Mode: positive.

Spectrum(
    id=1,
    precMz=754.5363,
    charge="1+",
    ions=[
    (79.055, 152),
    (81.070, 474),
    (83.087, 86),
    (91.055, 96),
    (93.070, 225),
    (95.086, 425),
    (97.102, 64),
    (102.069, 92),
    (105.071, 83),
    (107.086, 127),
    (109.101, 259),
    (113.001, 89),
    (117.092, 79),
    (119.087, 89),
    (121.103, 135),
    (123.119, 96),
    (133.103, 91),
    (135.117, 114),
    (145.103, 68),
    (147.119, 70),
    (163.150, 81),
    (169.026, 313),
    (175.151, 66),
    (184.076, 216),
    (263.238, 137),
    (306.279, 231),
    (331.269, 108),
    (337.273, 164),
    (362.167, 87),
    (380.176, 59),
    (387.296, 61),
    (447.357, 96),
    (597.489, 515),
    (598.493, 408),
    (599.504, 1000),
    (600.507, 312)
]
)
Likely formula C42H76NO8P ([M+H]+, ion C42H77NO8P+). Estimated probability 0.90. tR 5.8 min.
Ranked candidates for C42H76NO8P [M+H]+: CCCCCC=CCC=CCCCCCCCC(=O)OCC(COP(=O)(O)OCCNC)OC(=O)CCCCCCCC=CCC=CCCCCC (30%); CCCCCC=CCC=CCCCCCCCC(=O)OCC(COP(=O)(OC)OCCN)OC(=O)CCCCCCCC=CCC=CCCCCC (in silico) (3%); other (67%)

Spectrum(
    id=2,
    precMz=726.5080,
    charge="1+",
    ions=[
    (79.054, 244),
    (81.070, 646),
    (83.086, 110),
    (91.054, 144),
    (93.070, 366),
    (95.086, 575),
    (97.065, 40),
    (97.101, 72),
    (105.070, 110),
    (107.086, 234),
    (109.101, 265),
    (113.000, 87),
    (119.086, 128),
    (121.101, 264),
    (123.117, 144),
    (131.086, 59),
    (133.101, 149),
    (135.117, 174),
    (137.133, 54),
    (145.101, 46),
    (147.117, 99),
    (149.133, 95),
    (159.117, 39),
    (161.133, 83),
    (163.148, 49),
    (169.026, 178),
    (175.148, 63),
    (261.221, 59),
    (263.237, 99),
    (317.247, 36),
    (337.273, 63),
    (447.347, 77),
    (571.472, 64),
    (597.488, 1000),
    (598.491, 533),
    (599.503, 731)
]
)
[M+NH4]+ of C40H69O8P; a weak lead is CCC=CCC=CCC=CCCCCCCCC(=O)OC(COC(=O)CCCCCCCC=CCC=CCCCCC)COP(=O)(O)OC or something close to it. Estimated probability 0.65. tR 5.8 min.
Ranked candidates for C40H69O8P [M+NH4]+: CCC=CCC=CCC=CCCCCCCCC(=O)OC(COC(=O)CCCCCCCC=CCC=CCCCCC)COP(=O)(O)OC (65%); CCC=CCC=CCC=CCCCCCCCCCC(=O)OC(COC(=O)CCCCCCCC=CCC=CCCC)COP(=O)(O)OC (4%); other (31%)

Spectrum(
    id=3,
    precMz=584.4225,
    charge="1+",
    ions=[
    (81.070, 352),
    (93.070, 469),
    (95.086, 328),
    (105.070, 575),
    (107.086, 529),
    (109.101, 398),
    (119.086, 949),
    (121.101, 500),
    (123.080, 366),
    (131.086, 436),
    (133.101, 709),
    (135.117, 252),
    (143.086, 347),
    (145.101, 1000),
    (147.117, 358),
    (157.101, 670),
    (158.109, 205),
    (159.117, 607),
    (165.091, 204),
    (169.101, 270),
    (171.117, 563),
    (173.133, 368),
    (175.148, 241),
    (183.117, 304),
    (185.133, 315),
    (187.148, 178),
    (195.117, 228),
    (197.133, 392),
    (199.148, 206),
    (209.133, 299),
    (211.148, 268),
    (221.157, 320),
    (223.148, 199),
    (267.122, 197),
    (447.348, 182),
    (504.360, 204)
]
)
Small ions: 145.101 C11H13+, 133.101 C10H13+, 119.086 C9H11+. tR 5.8 min.

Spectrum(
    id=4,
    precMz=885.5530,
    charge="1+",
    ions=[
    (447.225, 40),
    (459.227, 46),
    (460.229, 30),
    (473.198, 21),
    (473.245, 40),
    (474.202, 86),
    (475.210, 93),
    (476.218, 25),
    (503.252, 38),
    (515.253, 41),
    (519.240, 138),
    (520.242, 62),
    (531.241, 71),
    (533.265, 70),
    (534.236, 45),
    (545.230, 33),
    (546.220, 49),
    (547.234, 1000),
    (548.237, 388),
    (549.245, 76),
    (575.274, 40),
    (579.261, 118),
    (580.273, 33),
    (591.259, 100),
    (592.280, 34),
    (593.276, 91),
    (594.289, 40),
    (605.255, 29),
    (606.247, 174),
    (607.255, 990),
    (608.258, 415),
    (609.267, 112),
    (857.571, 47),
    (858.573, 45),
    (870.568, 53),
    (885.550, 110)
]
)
Likely formula C55H72N4O6 ([M+H]+, ion C55H73N4O6+). This scan alone may not settle the call. Estimated probability 0.74. tR 5.8 min.
Ranked candidates for C55H72N4O6 [M+H]+: Pheophytin-b, C=Cc1c(C)c2cc3nc(c4c5[nH]c(cc6nc(cc1[nH]2)C(C=O)=C6CC)c(C)c5C(=O)C4C(=O)OC)C(CCC(=O)OCC=C(C)CCCC(C)CCCC(C)CCCC(C)C)C3C (17%); C=CC1=C(C)c2cc3[nH]c(c4c5nc(cc6[nH]c(cc1n2)c(C=O)c6CC)C(C)=C5C(=O)C4C(=O)OC)C(CCC(=O)OCC=C(C)CCCC(C)CCCC(C)CCCC(C)C)C3C (10%); C=Cc1c(C=O)c2cc3nc(c4c5[nH]c(cc6nc(cc1[nH]2)C(C)=C6CC)c(C)c5C(=O)C4C(=O)OC)C(CCC(=O)OCC=C(C)CCCC(C)CCCC(C)CCCC(C)C)C3C (3%); CCC1=C(C)c2cc3[nH]c(cc4nc(c5c6[nH]c(cc1n2)c(C)c6C(O)=C5C(=O)OC)C(CCC(=O)OCC=C(C)CCCC(C)CCCC(C)CCCC(C)C)=C4C)c(C)c3C(C)=O (3%); other (67%)

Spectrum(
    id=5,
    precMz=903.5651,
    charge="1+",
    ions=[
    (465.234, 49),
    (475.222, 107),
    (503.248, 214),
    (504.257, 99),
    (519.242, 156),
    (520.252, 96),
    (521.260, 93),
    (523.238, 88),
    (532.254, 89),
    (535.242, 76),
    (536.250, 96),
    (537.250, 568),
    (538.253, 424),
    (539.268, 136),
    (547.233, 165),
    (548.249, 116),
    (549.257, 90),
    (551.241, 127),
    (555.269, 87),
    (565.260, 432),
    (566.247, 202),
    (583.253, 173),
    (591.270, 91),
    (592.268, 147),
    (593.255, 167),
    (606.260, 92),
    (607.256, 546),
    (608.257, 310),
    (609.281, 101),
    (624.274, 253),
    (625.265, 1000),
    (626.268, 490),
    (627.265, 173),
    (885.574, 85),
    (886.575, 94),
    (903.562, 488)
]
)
Tentative composition C55H75N4O7+. Estimated probability 0.50. tR 5.8 min.

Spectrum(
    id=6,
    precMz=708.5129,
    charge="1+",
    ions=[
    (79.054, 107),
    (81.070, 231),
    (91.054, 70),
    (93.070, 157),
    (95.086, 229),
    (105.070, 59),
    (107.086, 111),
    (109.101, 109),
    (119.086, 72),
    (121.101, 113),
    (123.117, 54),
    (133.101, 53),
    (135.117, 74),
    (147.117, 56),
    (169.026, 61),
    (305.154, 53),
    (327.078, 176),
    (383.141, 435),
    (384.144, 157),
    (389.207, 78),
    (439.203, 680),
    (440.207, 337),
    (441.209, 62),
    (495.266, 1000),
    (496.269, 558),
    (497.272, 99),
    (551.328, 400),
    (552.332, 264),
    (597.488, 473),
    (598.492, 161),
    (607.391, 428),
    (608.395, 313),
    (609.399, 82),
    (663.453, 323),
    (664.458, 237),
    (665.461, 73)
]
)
Neutral losses: C2H7N to 663.453. Small ions: 95.086 C7H11+, 93.070 C7H9+, 81.070 C6H9+. tR 5.8 min.

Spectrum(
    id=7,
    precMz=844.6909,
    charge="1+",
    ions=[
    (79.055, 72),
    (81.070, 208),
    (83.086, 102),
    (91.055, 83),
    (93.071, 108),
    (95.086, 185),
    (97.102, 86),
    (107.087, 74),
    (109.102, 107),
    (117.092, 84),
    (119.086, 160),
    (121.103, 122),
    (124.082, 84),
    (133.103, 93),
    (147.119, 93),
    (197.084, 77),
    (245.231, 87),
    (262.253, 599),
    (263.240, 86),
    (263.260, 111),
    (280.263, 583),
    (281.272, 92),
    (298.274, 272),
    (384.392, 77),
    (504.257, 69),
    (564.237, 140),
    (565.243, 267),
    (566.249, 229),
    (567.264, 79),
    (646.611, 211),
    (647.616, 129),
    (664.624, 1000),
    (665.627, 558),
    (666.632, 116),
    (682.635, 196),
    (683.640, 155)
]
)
Neutral losses: C6H10O5 to 682.635, C6H12O6 to 664.624. A weak lead: HexCer 42:1;O4, C48H93NO10, [M+H]+. Estimated probability 0.60. tR 5.9 min.

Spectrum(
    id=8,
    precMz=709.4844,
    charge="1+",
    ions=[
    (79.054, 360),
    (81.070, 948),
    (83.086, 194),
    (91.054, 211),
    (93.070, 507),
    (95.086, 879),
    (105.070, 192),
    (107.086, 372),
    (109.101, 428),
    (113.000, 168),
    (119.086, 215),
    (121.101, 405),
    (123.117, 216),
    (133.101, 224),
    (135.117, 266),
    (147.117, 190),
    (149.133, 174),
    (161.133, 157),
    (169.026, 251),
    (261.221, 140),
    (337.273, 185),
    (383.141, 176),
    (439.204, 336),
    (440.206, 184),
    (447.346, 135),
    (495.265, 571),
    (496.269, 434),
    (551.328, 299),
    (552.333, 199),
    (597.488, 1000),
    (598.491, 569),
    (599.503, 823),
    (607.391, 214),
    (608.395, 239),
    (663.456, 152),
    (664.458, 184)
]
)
Composition C38H71NaO8P+; not identified further. Estimated probability 0.94. tR 5.8 min.

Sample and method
Source: Zea mays
Instrument: Q-Exactive
Preparation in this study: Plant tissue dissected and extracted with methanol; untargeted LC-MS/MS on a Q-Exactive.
Study design: Corn tissue was incubated with Bacillus subtilis and compared with untreated control corn. Plant tissues were dissected and extracted with methanol for untargeted LC-MS/MS profiling, with samples arranged in multi-well plates.
Run details: treatment: untreated control; material: corn plant tissue; extract: methanol
Dataset: Corn-Bacillus Interaction V
